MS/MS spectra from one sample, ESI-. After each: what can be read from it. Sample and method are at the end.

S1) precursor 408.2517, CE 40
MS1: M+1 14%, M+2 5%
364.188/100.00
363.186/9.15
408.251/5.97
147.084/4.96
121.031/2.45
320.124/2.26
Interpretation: Ranked ion formulas (unconfirmed): C21H34N3O5- (score 0.11, explains 42%). Retention time: 3.7 min.

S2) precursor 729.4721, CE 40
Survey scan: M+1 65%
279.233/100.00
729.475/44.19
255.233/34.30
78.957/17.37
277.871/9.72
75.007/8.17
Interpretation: Ion formula probably C39H70O10P-. Retention time: 6.3 min.
Peak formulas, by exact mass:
m/z 255.233 C16H31O2-
m/z 279.233 C18H31O2-
m/z 729.475 precursor

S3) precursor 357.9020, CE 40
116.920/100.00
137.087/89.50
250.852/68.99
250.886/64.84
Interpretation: Reads as inorganic or metal-containing ion. Retention time: 0.6 min.

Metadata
Organism or sample type: Mus musculus
Mass spectrometer: Thermo Q Exactive Plus Orbitrap
Material: heart
Method: negative ion mode, reversed phase C18
Genotype: Fgf21 floxed control (wild type)
Treatment: sham surgery (control)
Time: 2 weeks post-surgery
Sample metadata: sample source: Heart
Title: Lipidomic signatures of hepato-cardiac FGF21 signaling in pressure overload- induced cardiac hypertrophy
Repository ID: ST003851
